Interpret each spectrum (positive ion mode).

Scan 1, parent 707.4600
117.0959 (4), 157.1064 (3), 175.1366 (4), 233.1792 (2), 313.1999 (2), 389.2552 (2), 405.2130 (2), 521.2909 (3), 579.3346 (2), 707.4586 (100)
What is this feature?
Tentative composition C34H68NaO13+. This scan alone may not settle the call. tR 8.2 min.

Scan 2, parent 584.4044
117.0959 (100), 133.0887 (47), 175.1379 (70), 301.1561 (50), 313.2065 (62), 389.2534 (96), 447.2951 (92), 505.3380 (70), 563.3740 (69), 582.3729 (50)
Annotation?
Tentative composition C28H58NO11+. This spectrum alone may not be enough to confirm it. Some main peaks are unassigned, so the spectrum may be mixed. tR 9.1 min.

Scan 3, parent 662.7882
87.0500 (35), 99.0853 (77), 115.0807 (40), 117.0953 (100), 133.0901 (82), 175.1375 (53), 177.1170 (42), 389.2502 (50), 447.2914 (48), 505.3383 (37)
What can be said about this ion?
Formula: undetermined. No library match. tR 9.1 min.

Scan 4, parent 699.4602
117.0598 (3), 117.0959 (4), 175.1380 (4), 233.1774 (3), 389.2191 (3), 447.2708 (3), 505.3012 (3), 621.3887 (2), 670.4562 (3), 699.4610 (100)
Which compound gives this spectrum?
Formula: undetermined. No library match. tR 8.6 min.

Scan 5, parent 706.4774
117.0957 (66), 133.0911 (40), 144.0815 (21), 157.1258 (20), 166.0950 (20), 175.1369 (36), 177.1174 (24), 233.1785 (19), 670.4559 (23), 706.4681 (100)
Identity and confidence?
Losses from the precursor: 2 H2O to 670.4559. Formula: undetermined. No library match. tR 9.0 min.

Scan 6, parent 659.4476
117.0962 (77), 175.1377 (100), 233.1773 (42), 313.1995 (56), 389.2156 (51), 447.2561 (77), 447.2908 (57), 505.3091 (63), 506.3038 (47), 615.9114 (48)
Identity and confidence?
Formula: undetermined. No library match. tR 8.5 min.

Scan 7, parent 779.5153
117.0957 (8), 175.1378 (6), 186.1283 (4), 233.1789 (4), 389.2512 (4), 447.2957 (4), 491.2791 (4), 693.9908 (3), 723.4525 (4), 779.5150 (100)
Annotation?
Losses from the precursor: C4H8 to 723.4525. Formula: undetermined. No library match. tR 9.0 min.

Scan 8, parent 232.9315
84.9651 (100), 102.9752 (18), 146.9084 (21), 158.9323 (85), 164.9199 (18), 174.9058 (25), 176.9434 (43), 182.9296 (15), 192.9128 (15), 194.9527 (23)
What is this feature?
Likely inorganic or metal-containing ion. tR 12.5 min.

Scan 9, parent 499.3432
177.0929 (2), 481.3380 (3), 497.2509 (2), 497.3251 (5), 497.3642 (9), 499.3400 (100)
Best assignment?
C29H48NaO5+; most likely C29H48O5 as [M+Na]+. No structure assigned. tR 8.1 min.

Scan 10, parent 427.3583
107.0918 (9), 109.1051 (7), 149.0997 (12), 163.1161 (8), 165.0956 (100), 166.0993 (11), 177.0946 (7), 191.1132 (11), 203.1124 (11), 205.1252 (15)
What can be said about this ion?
Ion formula C29H47O2+; adduct and structure open. This scan alone may not settle the call. Some main peaks are unassigned, so the spectrum may be mixed. tR 8.3 min.

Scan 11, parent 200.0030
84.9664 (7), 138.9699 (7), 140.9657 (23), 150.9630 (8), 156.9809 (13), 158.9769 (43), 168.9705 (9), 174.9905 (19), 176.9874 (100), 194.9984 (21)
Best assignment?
Likely inorganic or metal-containing ion. tR 12.5 min.

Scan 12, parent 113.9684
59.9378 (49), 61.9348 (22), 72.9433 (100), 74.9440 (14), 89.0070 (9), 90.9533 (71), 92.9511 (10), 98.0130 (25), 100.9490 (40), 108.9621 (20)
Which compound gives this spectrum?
Likely inorganic or metal-containing ion. tR 12.4 min.

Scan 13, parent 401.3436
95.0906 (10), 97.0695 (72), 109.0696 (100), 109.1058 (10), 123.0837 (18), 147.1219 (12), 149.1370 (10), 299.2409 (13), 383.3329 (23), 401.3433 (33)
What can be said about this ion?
C27H45O2+; most likely C27H44O2 as [M+H]+. No structure assigned. Some main peaks are unassigned, so the spectrum may be mixed. tR 8.2 min.

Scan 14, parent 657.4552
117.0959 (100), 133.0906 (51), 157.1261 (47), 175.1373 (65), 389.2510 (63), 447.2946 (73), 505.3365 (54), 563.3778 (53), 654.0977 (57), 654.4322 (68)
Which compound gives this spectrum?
Tentative composition C34H66NaO10+. This spectrum alone may not be enough to confirm it. Some main peaks are unassigned, so the spectrum may be mixed. tR 9.6 min.

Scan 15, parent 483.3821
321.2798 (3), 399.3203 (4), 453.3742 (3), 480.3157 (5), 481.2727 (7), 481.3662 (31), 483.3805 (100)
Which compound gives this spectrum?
Tentative composition C30H52NaO3+. This scan alone may not settle the call. tR 8.2 min.

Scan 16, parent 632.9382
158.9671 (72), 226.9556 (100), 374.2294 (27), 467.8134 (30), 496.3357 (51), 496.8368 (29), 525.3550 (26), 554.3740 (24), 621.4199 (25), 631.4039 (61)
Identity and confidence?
Likely inorganic or metal-containing ion. This scan alone may not settle the call. tR 12.0 min.

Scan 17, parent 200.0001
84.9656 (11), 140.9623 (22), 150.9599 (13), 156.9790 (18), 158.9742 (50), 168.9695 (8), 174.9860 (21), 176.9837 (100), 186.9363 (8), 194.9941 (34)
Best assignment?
Likely inorganic or metal-containing ion. tR 12.5 min.

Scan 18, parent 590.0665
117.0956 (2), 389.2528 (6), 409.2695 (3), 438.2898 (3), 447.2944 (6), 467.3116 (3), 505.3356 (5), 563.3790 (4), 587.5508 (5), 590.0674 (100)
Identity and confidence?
Likely inorganic or metal-containing ion. This scan alone may not settle the call. tR 10.1 min.

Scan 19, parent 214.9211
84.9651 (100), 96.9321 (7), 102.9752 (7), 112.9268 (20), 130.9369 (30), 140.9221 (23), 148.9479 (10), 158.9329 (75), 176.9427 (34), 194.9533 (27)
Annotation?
Likely inorganic or metal-containing ion. tR 12.5 min.

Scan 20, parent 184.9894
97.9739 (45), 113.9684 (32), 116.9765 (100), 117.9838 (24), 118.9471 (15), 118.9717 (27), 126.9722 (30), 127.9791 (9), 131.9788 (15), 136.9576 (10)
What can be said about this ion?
Likely inorganic or metal-containing ion. tR 12.4 min.

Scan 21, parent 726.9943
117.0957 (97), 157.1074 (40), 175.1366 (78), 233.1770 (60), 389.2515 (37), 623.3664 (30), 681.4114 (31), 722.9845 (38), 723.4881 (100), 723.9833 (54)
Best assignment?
Formula: undetermined. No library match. tR 8.1 min.

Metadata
Sample origin: Mus musculus
Instrument: impact
Preparation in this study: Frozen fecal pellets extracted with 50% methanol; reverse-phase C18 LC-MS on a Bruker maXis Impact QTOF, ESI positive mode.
Run details: time: day 49 post-infection; health: healthy; method: LC-MS C18 positive ESI, maXis Impact; infection phase: post; latitude and longitude as deposited: 32.84 N, 117.26 W; treatment: uninfected control; material: feces; extract: 50% methanol
